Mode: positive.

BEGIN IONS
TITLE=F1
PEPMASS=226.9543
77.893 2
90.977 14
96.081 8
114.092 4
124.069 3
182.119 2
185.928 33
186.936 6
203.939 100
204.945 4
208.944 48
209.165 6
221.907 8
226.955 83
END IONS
Likely inorganic or metal-containing ion. RT 7.6 min.

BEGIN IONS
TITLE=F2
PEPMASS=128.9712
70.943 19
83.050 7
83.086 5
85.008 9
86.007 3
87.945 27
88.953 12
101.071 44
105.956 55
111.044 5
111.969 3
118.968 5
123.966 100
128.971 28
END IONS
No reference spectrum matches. No formula scored well. RT 7.6 min.

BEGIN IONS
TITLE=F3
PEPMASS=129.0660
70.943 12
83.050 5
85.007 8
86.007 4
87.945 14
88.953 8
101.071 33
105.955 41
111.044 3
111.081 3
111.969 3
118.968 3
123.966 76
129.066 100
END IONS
The ion is C5H9N2O2+. RT 7.6 min.

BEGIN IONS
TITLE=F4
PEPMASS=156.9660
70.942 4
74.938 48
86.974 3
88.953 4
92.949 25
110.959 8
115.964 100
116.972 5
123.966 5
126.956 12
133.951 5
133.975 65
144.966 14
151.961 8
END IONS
Likely inorganic or metal-containing ion. RT 7.7 min.

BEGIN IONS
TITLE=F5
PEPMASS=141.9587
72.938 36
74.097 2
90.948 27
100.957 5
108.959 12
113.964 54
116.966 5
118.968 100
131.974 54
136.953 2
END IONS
Likely chromium adduct ion: CrC2H4NO3+. RT 7.7 min.

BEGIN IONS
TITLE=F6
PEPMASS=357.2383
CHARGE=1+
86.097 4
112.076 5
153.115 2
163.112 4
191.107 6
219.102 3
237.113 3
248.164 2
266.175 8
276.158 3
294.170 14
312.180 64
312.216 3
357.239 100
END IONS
Best ion formula, uncertain: C18H33N2O5+. Another ion of the same compound would help confirm this. RT 7.7 min.

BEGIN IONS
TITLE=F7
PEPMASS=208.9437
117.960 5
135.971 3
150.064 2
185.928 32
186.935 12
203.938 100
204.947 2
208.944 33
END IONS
Likely inorganic or metal-containing ion. RT 7.7 min.

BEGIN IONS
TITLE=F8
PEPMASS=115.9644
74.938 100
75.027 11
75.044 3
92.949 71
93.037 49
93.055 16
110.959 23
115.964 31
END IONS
Likely inorganic or metal-containing ion. RT 7.7 min.

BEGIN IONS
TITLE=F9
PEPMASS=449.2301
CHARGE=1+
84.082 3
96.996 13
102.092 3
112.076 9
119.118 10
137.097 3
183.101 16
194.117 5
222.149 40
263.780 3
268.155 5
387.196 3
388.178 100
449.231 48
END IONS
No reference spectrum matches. No formula scored well. RT 7.8 min.

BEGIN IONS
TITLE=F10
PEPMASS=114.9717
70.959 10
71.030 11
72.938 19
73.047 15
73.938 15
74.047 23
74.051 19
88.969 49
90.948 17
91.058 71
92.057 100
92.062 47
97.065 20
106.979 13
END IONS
Likely iron adduct ion: FeC2H5NO+. RT 7.8 min.

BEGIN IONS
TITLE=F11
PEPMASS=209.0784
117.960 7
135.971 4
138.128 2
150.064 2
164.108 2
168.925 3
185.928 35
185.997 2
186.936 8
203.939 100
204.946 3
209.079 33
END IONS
The ion is C9H14NaO4+. Another ion of the same compound would help confirm this. Some main peaks are unassigned, so the spectrum may be mixed. RT 7.8 min.

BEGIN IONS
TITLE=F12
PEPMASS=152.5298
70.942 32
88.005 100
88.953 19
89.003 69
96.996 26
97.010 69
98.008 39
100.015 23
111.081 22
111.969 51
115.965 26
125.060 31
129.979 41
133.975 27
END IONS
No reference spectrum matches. No formula scored well. RT 7.8 min.

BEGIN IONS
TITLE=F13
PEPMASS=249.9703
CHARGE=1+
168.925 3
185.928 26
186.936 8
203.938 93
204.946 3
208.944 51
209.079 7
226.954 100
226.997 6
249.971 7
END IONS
Likely inorganic or metal-containing ion. RT 7.8 min.

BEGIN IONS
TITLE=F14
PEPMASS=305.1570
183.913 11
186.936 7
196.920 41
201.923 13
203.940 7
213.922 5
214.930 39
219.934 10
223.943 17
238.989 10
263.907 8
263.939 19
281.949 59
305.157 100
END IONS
The ion is C12H26NaO7+. Another ion of the same compound would help confirm this. Some main peaks are unassigned, so the spectrum may be mixed. RT 7.9 min.

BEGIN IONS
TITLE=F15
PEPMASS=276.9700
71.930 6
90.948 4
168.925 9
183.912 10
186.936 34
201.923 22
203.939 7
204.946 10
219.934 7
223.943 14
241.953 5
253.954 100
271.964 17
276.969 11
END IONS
Likely inorganic or metal-containing ion. RT 8.0 min.

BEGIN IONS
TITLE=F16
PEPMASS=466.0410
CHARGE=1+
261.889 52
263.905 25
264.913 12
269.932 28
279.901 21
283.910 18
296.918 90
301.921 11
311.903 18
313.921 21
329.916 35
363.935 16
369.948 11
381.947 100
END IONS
Likely inorganic or metal-containing ion. RT 8.1 min.

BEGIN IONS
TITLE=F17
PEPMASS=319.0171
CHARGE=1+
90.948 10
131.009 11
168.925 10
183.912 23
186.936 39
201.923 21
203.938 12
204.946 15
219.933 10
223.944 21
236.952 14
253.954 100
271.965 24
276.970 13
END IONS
Likely inorganic or metal-containing ion. RT 8.1 min.

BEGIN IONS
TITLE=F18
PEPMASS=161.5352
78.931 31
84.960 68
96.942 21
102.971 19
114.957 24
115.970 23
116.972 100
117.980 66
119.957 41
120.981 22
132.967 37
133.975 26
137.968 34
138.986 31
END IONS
Likely inorganic or metal-containing ion. RT 8.1 min.

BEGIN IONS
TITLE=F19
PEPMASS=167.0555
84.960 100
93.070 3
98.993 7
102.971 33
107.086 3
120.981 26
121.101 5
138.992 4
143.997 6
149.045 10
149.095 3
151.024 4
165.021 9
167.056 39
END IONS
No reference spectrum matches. No formula scored well. RT 8.1 min.

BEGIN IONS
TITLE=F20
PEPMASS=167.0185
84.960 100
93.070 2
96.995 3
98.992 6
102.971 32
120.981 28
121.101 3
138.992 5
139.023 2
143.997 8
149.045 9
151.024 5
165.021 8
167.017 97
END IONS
Likely inorganic or metal-containing ion. RT 8.3 min.

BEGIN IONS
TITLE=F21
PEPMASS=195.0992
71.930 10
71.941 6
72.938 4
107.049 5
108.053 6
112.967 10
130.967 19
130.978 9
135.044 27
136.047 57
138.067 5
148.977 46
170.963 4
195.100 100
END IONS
The ion is C9H16NaO3+. Another ion of the same compound would help confirm this. RT 8.3 min.

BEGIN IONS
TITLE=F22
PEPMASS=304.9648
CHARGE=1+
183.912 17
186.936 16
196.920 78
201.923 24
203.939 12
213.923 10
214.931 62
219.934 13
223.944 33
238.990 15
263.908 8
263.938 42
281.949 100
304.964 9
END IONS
Likely inorganic or metal-containing ion. RT 8.3 min.

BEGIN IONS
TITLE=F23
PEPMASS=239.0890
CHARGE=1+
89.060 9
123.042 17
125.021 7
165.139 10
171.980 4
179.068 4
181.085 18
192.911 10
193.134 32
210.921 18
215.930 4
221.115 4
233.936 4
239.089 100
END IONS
Best ion formula, uncertain: C10H16NaO5+. Another ion of the same compound would help confirm this. RT 8.4 min.

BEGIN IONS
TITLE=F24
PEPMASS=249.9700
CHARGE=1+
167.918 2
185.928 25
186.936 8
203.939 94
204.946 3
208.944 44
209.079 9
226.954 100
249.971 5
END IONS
Likely inorganic or metal-containing ion. RT 8.4 min.

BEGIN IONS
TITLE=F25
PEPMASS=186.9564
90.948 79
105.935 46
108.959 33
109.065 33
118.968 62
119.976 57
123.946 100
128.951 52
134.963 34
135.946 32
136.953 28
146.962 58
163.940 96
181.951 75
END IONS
Likely inorganic or metal-containing ion. RT 8.4 min.

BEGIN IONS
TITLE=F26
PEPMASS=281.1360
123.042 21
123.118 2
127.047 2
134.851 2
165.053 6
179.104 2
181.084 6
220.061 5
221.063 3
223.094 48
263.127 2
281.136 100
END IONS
Ion C13H22NaO5+, likely [M+Na]+ of C13H22O5; structure open. RT 8.4 min.
Fragment ions: m/z 281.136 C13H22NaO5+ precursor; m/z 263.127 C13H20NaO4+ (loss of H2O); m/z 223.094 C10H16NaO4+ (loss of C3H6O); m/z 181.084 C8H14NaO3+; m/z 179.104 C9H16NaO2+; m/z 165.053 C7H10NaO3+; m/z 123.118 C9H15+; m/z 123.042 C5H8NaO2+

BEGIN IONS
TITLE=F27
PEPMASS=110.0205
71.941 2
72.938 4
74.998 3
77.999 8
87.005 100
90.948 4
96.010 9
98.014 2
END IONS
Likely magnesium adduct ion: MgC2H4N3O+. RT 8.4 min.

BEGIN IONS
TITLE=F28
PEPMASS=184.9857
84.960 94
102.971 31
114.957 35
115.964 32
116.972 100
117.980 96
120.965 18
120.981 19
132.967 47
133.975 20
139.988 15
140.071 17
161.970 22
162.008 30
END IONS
Likely inorganic or metal-containing ion. RT 8.4 min.

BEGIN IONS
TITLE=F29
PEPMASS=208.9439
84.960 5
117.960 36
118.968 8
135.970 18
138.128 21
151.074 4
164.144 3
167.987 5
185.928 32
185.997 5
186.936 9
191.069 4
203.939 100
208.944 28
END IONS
Likely inorganic or metal-containing ion. RT 8.4 min.

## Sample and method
Mass spectrometer: Q Exactive
Run type: blank
Project: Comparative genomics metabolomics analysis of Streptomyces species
